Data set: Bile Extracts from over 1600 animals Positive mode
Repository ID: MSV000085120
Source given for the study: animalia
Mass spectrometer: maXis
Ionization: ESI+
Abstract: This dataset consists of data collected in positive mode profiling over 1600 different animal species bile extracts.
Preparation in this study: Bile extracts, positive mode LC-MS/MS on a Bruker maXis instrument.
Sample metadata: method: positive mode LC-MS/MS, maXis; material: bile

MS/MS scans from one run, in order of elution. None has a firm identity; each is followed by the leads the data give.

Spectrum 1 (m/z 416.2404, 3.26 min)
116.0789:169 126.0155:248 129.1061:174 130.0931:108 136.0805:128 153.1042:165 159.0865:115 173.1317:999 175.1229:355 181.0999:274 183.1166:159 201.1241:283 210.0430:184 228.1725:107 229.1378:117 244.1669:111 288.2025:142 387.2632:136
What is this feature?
Unassigned.

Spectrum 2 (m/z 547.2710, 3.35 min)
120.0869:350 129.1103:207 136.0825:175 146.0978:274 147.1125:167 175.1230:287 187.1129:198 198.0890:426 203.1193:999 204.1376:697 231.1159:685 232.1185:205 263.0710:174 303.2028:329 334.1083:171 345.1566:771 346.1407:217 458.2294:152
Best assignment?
No annotation.

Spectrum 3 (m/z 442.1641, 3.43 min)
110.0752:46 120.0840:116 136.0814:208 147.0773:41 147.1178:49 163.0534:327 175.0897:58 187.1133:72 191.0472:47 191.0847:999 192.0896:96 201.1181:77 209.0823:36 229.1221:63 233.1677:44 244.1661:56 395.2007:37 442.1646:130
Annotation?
Ion formula probably C22H25ClN5O3+. Estimated probability 0.59.
Ranked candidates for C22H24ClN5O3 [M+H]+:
- O=c1[nH]c2cc(O)ccc2n1CCCN1CCC(n2c(=O)[nH]c3cc(Cl)ccc32)CC1 0.34
- O=c1[nH]c2cccc(O)c2n1CCCN1CCC(n2c(=O)[nH]c3cc(Cl)ccc32)CC1 0.12
- O=c1[nH]c2ccc(O)cc2n1CCCN1CCC(n2c(=O)[nH]c3cc(Cl)ccc32)CC1 0.09
- other 0.45

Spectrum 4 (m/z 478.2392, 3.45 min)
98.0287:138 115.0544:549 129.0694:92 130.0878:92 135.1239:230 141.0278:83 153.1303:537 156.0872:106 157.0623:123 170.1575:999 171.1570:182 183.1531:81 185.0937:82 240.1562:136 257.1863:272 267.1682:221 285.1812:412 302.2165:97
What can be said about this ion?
Fragments with one fitting formula: 141.0278 C5H5N2O3+, 115.0544 C9H7+.

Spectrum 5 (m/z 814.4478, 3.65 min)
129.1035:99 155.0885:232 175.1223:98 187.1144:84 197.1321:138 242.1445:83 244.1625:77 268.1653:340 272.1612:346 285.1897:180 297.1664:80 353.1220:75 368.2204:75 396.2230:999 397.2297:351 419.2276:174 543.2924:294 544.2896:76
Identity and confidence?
Fragments with one fitting formula: 129.1035 C6H13N2O+.

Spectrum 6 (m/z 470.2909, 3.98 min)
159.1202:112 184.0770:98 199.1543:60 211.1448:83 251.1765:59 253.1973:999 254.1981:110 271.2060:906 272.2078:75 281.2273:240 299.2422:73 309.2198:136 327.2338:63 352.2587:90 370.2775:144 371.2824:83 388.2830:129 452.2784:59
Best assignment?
Likely formula C28H36O5 ([M+NH4]+, ion C28H40NO5+). Estimated probability 0.76.
Ranked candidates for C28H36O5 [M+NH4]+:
- CC(=O)OC1CCC2(C)C(=CC(O)C3C2CCC2(C)C(OC(=O)c4ccccc4)CCC32)C1 0.05
- CC(=O)OC1CCC2(C)C(CC(=O)C3C2CCC2(C)C(OC(=O)c4ccccc4)CCC32)C1 0.05
- other 0.90

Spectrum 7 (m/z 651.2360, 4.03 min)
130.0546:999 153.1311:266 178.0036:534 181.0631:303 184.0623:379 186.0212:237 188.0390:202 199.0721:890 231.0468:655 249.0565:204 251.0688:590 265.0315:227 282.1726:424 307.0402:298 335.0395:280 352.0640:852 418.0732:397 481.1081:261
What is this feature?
Candidate ion formulas, none certain: C34H39N2O9S+ 0.11.

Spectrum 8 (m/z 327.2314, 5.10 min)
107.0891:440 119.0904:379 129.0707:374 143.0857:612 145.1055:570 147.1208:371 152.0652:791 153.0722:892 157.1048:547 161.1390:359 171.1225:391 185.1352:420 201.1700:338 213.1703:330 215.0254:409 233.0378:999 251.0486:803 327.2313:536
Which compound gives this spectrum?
Ion formula probably C22H31O2+. This spectrum alone may not be enough to confirm it. Much of the strong signal is not assigned to this ion.

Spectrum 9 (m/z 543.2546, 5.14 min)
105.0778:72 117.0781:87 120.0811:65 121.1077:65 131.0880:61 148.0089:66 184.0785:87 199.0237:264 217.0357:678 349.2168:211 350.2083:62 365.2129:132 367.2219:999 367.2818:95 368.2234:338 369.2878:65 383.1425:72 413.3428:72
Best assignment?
Ion formula probably C28H40NaO9+. A better scan would help confirm this. Estimated probability 0.78.

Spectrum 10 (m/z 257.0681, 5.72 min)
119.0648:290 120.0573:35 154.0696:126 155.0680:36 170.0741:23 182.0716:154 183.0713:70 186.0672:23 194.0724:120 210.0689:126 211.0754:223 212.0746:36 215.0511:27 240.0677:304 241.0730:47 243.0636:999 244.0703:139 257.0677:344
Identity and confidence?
Candidate ion formulas, none certain: C10H14N2O4P+ 0.22.

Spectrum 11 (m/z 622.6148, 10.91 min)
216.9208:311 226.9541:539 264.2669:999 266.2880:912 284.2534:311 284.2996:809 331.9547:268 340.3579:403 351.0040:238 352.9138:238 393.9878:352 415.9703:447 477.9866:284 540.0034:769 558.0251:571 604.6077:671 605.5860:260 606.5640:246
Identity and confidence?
Likely the lipid Cer 40:1;O2 (C40H79NO3, [M+H]+).

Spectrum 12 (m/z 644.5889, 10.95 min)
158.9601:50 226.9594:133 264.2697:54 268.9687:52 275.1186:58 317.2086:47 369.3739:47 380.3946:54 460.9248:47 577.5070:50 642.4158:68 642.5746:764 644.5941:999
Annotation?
Ion formula probably C40H79NNaO3+. This ion alone may not settle the call.
